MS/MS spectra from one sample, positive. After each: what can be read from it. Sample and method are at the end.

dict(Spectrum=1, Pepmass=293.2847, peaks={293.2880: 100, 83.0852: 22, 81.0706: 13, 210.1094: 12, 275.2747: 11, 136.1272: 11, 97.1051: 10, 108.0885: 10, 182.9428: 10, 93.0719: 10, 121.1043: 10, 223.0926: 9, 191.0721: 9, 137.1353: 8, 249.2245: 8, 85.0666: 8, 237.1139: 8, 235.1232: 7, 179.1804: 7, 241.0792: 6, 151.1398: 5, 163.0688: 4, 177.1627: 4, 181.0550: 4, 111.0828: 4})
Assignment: Tentative composition C20H37O+. A better scan would help confirm this. RT = 11.1 min

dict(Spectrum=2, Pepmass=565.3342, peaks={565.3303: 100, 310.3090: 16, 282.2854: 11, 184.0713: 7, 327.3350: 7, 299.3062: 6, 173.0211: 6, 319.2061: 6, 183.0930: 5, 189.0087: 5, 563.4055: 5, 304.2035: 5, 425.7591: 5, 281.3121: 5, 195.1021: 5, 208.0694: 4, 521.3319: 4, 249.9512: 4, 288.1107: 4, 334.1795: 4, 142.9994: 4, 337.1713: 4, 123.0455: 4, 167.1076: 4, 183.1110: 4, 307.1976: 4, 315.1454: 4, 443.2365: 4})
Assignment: No annotation. RT = 12.1 min

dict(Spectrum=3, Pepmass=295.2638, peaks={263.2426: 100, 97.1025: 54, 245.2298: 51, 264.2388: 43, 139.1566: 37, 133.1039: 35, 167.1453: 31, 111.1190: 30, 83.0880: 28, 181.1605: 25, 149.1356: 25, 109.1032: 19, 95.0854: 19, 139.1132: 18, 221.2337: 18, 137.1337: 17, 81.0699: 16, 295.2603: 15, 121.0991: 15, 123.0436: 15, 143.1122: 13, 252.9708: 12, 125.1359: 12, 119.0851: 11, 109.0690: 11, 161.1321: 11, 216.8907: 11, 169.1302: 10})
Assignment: The ion is C19H35O2+. Some main peaks are unassigned, so the spectrum may be mixed. RT = 11.7 min

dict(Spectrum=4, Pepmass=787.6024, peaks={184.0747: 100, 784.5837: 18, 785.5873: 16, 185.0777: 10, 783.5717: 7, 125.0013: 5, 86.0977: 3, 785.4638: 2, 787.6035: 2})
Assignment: Tentative composition C44H85NO8P+. Class: Glycerophospholipids. The selected precursor is its M+1 isotope peak. Confidence 0.86. RT = 11.4 min

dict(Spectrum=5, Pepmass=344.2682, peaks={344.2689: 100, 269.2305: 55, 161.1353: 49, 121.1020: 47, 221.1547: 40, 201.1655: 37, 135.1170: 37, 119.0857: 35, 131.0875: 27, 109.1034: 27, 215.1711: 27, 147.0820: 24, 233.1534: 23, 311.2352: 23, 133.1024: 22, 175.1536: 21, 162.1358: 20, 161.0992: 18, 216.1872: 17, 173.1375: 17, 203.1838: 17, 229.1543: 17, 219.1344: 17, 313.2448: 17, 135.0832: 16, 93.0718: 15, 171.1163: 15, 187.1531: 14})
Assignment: No annotation. RT = 11.4 min

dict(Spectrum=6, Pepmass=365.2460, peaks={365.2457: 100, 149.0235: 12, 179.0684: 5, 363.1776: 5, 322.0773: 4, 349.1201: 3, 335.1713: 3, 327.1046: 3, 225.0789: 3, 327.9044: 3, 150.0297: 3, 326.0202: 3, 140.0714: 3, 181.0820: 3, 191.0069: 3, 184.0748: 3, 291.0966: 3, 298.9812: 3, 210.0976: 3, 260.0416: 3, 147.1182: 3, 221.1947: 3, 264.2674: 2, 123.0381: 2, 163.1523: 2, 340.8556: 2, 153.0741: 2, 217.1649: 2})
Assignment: The ion is C23H34NaO2+. This ion alone may not settle the call. RT = 11.4 min

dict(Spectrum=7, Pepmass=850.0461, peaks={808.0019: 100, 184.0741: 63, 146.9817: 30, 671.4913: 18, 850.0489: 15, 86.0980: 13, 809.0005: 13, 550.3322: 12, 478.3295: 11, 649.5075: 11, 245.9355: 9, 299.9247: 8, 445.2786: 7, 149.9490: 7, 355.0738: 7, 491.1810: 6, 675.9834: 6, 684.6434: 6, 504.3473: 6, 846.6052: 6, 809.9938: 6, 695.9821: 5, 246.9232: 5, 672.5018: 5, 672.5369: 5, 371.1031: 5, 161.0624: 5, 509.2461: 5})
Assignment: Mass differences fit C3H6 to 808.0019. RT = 11.9 min

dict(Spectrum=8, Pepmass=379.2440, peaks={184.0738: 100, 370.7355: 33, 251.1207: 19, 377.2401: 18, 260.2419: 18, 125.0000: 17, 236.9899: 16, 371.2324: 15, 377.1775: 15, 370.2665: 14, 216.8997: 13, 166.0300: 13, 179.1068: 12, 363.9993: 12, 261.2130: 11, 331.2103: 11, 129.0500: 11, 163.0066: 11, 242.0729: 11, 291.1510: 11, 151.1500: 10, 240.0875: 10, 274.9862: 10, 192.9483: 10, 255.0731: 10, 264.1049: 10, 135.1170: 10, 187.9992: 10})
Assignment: No annotation. RT = 12.0 min

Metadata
Organism: Mus musculus
Instrument: maXis 4G
Material: peripheral blood plasma
Dose: 10x dilution
Setting: germ-free
Extract: methanol
Study: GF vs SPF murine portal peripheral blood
